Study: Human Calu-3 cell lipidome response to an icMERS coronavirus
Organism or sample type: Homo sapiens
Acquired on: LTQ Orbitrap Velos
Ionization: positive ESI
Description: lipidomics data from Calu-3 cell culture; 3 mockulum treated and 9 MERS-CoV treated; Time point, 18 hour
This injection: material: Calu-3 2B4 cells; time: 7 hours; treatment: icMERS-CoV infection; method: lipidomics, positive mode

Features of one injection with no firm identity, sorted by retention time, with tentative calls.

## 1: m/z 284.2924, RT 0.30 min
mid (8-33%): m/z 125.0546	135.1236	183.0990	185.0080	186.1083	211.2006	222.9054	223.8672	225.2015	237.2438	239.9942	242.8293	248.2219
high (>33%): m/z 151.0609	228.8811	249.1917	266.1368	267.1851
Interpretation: Best ion formula, uncertain: C18H38NO+. This scan alone may not settle the call. Much of the strong signal is not assigned to this ion.

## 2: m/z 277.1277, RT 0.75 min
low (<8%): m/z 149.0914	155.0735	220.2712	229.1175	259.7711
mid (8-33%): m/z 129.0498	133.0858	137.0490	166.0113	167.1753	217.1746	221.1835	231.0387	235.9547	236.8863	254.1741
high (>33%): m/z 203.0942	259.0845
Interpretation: Low-mass fragments fit 149.0914 C5H13N2O3+, 133.0858 C6H13O3+.

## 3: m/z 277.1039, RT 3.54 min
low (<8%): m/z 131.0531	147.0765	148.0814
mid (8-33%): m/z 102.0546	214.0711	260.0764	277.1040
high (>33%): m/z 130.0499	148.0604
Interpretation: Low-mass fragments fit 148.0604 C5H10NO4+, 147.0765 C5H11N2O3+, 130.0499 C5H8NO3+, 102.0546 C4H8NO2+.

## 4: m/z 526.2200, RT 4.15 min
low (<8%): m/z 192.0842 [C11H14NS+]
mid (8-33%): m/z 182.0270 [C8H8NO2S+]	220.0791 [C12H14NOS+]	222.0948 [C12H16NOS+]	248.1645 [C15H22NO2+]	276.1416 [C16H22NOS+]	285.0540	294.1521 [C16H24NO2S+]	323.1060 [C15H19N2O4S+]	341.1164 [C15H21N2O5S+]	351.1732 [C18H27N2O3S+]	423.1949 [C21H31N2O5S+]	526.2214 [C24H36N3O8S+ precursor]
high (>33%): m/z 238.0896 [C12H16NO2S+]	278.1572 [C16H24NOS+]	379.1687 [C19H27N2O4S+]	451.1893 [C22H31N2O6S+ loss of C2H5NO2]
Interpretation: Best ion formula, uncertain: C24H36N3O8S+.

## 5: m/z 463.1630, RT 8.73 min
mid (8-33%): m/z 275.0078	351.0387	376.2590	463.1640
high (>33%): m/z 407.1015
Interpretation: Tentative formulas, best first: C20H33O8P2+ (88% of fragment height). Neutral losses: C4H8 to 407.1015.

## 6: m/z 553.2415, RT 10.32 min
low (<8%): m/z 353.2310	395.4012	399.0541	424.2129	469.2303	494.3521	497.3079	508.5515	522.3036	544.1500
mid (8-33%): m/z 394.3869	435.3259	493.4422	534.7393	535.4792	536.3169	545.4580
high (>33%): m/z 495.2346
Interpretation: Unassigned.

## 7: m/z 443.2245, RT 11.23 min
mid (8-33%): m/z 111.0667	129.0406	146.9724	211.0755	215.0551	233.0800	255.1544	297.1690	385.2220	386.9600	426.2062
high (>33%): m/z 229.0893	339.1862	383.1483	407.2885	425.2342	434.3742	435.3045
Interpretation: Neutral losses: C6H10O4 to 297.1690. Low-mass fragments fit 111.0667 C4H7N4+.

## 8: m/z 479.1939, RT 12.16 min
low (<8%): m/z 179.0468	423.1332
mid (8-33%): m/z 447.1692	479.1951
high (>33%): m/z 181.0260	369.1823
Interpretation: Tentative formulas, best first: C21H37O8P2+ (97% of fragment height). Neutral losses: CH4O to 447.1692.

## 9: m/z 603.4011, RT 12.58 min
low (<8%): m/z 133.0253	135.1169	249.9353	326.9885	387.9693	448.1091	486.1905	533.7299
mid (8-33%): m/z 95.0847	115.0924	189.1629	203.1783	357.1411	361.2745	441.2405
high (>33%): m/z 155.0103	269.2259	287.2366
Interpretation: Low-mass fragments fit 135.1169 C10H15+, 95.0847 C7H11+.

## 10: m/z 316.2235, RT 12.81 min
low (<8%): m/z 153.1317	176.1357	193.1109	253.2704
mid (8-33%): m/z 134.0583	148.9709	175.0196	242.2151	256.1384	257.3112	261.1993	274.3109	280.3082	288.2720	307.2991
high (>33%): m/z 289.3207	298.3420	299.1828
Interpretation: Composition C18H31NNaO2+; not identified further. This ion alone may not settle the call. Much of the strong signal is not assigned to this ion.

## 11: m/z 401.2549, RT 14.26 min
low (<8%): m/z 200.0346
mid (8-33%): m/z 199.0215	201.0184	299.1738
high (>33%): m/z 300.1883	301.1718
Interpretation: Best ion formula, uncertain: C18H40O7P+. The selected precursor is its M+2 isotope peak.

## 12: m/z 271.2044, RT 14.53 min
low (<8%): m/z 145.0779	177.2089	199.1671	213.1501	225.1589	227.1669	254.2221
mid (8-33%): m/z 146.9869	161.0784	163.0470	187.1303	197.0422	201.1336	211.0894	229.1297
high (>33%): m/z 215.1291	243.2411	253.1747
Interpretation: Composition C19H27O+; not identified further. This scan alone may not settle the call. Much of the strong signal is not assigned to this ion.

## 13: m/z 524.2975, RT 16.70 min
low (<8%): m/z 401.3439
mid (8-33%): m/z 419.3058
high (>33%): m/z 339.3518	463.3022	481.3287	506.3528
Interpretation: Composition C24H47NO9P+; not identified further. This scan alone may not settle the call.

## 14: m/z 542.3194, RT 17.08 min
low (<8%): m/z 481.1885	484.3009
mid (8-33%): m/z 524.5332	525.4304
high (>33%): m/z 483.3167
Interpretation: Composition C26H50NNaO7P+; not identified further. This scan alone may not settle the call.

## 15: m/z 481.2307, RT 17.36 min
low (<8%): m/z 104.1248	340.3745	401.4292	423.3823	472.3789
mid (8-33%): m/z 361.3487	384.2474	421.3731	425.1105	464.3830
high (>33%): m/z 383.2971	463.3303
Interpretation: Composition C23H39NaO7P+; not identified further. This scan alone may not settle the call. Much of the strong signal is not assigned to this ion.

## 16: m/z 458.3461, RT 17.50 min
low (<8%): m/z 135.0804 [C9H11O+]	149.0951 [C10H13O+]	163.1127	318.6959	338.2731
mid (8-33%): m/z 147.0796 [C10H11O+]	177.1120	227.1274 [C12H19O4+]	247.2050 [C17H27O+]	271.1521
high (>33%): m/z 121.0646 [C8H9O+]	133.0858	165.0907 [C10H13O2+]	209.1171 [C12H17O3+]	291.2316	315.1796 [C16H27O6+]
Interpretation: [M+NH4]+ of C25H44O6; a weak lead is CCCCCCCCCc1ccc(OCCOCCOCCOCCOCCO)cc1 or something close to it. Likely class: Benzene and substituted derivatives.
Candidates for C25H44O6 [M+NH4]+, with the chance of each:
- 28% CCCCCCC(C)(C)c1ccc(OCCOCCOCCOCCOCCO)cc1
- 14% CCCCCCCCCc1ccc(OCCOCCOCCOCCOCCO)cc1
- 58% something else

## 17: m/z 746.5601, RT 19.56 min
low (<8%): m/z 131.0699 [C6H11O3+]
mid (8-33%): m/z 117.0905 [C6H13O2+]	177.1120 [C8H17O4+]
high (>33%): m/z 133.0858 [C6H13O3+]
Interpretation: [M+NH4]+ of C37H76O13; a weak lead is CCCCCCCCCCCCCOCCOCCOCCOCCOCCOCCOCCOCCOCCOCCOCCOCCO or something close to it. Likely class: Organooxygen compounds.
Candidates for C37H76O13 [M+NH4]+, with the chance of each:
- 35% CCCCCCCCCCCCCOCCOCCOCCOCCOCCOCCOCCOCCOCCOCCOCCOCCO
- 6% CC(C)CCCCCCCCCCOCCOCCOCCOCCOCCOCCOCCOCCOCCOCCOCCOCCO
- 59% something else

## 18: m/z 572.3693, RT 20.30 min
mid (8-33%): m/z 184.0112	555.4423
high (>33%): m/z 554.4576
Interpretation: Composition C30H55NO7P+; not identified further. This scan alone may not settle the call. Much of the strong signal is not assigned to this ion.

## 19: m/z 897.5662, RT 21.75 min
low (<8%): m/z 120.9664	153.1680	176.9924 [C3H7NaO5P+]	195.0040	207.9968	511.5511
mid (8-33%): m/z 460.2787 [C21H44NNaO6P+]
high (>33%): m/z 417.2369
Interpretation: A weak lead: LPE O-16:1, C21H44NO6P, [2M+Na]+. This ion alone may not settle the call.

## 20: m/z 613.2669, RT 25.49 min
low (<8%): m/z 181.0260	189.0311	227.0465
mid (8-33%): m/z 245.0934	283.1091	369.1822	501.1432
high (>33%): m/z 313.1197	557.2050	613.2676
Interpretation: Tentative formulas, best first: C30H47O9P2+ (100% of fragment height). Neutral losses: C4H8 to 557.2050.

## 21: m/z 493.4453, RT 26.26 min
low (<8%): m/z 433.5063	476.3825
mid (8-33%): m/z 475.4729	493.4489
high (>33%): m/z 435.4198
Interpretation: Tentative formulas, best first: C29H57N4O2+ (44% of fragment height).

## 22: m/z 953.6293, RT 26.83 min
low (<8%): m/z 176.9920 [C3H7NaO5P+]	427.2585
high (>33%): m/z 445.2682	488.3102 [C23H48NNaO6P+]
Interpretation: A weak lead: LPE O-18:1, C23H48NO6P, [2M+Na]+. This ion alone may not settle the call.

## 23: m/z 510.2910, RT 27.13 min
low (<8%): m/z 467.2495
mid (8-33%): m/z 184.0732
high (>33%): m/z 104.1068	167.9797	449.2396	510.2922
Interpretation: Tentative formulas, best first: C27H41N3NaO5+ (90% of fragment height). Low-mass fragments fit 104.1068 C5H14NO+.

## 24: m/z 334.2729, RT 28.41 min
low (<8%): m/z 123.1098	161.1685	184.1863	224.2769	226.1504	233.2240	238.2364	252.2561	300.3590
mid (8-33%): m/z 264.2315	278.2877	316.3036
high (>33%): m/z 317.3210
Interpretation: Best ion formula, uncertain: C21H36NO2+. Much of the strong signal is not assigned to this ion.

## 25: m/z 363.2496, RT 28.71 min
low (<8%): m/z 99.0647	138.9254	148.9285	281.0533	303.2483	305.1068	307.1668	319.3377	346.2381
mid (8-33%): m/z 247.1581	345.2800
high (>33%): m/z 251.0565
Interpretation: Composition C20H36NaO4+; not identified further. This scan alone may not settle the call. Much of the strong signal is not assigned to this ion.
